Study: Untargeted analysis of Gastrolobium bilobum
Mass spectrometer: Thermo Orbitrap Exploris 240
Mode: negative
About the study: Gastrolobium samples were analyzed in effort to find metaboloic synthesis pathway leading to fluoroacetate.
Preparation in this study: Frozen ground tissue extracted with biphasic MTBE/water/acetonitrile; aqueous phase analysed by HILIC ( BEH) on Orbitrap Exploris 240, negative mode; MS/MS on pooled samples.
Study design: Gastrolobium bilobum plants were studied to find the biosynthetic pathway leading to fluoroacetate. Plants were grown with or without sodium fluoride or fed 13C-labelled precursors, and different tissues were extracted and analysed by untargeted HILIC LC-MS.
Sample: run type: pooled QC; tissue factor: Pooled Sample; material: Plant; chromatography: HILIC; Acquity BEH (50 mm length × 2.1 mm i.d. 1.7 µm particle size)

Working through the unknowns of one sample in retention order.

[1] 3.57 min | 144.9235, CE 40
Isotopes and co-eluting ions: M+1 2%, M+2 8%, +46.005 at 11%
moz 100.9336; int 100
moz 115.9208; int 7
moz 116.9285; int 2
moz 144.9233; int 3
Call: Reads as inorganic or metal-containing ion. Estimated probability 0.80.

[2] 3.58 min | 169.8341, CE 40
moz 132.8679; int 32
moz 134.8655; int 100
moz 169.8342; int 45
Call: Reads as inorganic or metal-containing ion. Estimated probability 0.65.

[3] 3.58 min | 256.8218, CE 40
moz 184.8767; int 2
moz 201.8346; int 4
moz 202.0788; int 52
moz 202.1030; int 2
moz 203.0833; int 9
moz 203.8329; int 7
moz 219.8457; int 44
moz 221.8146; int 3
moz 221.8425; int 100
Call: Reads as inorganic or metal-containing ion. Estimated probability 0.80.

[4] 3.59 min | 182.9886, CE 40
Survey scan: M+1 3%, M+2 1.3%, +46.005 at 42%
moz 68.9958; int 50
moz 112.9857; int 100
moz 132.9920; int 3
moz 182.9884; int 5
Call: Reads as inorganic or metal-containing ion. Estimated probability 0.80.

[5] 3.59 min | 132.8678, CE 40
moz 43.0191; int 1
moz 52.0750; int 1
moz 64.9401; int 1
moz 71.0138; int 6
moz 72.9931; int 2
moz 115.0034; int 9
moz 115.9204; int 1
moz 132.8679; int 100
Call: No confident match or formula.

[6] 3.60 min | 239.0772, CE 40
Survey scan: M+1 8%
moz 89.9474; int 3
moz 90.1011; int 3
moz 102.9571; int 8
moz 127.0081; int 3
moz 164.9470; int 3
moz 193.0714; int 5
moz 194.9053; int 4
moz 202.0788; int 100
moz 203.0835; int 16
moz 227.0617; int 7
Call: Ion formula probably C8H15O8-. Some main peaks are unassigned, so the spectrum may be mixed.

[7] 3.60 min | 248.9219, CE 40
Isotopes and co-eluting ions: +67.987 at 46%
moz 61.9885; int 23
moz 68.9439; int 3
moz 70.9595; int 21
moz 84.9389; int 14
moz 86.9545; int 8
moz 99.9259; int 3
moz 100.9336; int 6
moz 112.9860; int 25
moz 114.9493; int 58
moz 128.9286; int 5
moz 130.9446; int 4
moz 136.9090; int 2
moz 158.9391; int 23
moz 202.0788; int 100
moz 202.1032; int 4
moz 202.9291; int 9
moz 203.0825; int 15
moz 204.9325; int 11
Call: Reads as inorganic or metal-containing ion. Estimated probability 0.80.

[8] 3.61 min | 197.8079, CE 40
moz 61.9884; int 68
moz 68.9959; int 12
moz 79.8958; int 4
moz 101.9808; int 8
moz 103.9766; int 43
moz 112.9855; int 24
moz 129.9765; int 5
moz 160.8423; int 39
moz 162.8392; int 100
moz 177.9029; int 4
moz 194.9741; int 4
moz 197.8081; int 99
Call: Reads as inorganic or metal-containing ion. Estimated probability 0.80.

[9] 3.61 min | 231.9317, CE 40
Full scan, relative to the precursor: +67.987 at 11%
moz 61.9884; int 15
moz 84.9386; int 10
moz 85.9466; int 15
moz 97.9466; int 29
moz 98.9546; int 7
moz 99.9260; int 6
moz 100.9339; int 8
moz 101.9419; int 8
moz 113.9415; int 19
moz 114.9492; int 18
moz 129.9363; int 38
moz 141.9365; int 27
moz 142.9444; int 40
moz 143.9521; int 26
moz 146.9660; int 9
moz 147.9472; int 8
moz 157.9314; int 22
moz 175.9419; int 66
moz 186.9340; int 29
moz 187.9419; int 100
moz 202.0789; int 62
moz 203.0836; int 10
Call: Reads as inorganic or metal-containing ion. Estimated probability 0.80.

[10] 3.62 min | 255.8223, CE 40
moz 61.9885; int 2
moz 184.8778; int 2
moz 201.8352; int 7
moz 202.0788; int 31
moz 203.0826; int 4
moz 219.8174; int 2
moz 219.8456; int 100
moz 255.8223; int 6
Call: Reads as inorganic or metal-containing ion. Estimated probability 0.80.

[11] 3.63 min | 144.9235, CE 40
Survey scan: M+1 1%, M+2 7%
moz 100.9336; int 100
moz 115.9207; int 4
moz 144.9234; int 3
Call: Reads as inorganic or metal-containing ion. Estimated probability 0.80.

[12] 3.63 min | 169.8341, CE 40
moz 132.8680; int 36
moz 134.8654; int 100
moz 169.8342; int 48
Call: Reads as inorganic or metal-containing ion. A better scan would help confirm this. Estimated probability 0.78.

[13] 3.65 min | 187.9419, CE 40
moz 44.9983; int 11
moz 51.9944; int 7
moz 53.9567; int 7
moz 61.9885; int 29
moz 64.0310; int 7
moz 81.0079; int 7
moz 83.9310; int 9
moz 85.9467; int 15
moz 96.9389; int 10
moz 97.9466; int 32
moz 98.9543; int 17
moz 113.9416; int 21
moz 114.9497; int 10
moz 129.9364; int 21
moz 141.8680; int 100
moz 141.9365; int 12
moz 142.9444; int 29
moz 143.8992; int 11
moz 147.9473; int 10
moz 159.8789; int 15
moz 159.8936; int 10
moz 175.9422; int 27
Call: Reads as inorganic or metal-containing ion. Estimated probability 0.80.

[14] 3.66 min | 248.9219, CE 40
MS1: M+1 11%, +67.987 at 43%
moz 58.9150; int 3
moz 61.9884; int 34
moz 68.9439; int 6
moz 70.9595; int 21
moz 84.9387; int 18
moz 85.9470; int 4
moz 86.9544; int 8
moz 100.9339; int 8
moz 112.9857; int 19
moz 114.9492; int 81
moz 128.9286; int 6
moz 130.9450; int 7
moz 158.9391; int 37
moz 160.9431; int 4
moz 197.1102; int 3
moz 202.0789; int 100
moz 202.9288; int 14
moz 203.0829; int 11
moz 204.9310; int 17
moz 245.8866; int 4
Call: Reads as inorganic or metal-containing ion. Estimated probability 0.80.

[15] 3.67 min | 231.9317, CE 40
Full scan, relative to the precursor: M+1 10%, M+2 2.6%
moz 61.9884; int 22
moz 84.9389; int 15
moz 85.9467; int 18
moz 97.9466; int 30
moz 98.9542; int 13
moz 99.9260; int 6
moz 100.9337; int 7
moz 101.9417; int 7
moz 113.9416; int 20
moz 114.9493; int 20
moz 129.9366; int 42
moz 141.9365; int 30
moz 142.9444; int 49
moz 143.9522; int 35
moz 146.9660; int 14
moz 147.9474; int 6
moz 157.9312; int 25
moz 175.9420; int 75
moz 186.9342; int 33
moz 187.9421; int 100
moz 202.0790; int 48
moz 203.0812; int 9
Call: Reads as inorganic or metal-containing ion. Estimated probability 0.80.

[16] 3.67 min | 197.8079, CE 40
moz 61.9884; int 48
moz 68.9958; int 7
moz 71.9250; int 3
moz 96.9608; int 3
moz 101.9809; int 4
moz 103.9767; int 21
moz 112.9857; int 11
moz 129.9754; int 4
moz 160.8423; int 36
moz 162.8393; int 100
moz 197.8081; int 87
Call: Reads as inorganic or metal-containing ion. A better scan would help confirm this. Estimated probability 0.71.

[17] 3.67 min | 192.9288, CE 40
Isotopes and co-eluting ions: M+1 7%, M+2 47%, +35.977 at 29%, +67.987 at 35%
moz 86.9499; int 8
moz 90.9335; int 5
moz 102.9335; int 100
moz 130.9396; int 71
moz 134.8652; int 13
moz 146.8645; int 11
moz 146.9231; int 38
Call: Reads as inorganic or metal-containing ion. Estimated probability 0.80.

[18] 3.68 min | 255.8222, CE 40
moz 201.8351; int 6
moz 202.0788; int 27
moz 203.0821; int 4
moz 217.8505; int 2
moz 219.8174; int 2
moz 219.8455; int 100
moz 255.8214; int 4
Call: Reads as inorganic or metal-containing ion. Estimated probability 0.80.

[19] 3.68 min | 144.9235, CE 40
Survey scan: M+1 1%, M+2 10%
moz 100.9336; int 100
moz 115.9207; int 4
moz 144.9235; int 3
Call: Reads as inorganic or metal-containing ion. Estimated probability 0.80.

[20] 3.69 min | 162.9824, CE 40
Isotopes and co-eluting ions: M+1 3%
moz 61.9884; int 11
moz 116.9208; int 3
moz 118.9927; int 100; id C2F5- (CO2 lost)
moz 162.9829; int 6; id C3F5O2- precursor
Call: Ion formula probably C3F5O2-. Estimated probability 0.85.

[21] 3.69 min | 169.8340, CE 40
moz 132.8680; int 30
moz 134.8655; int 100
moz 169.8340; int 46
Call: Reads as inorganic or metal-containing ion. A better scan would help confirm this. Estimated probability 0.76.

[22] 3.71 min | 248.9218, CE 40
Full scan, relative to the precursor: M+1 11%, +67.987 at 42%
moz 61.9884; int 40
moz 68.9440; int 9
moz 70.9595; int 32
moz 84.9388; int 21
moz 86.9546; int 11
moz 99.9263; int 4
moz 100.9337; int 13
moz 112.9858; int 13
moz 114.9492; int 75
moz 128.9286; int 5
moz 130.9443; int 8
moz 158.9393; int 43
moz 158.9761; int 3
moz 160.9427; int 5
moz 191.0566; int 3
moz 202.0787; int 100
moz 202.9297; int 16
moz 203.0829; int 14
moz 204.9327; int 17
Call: Reads as inorganic or metal-containing ion. Estimated probability 0.80.
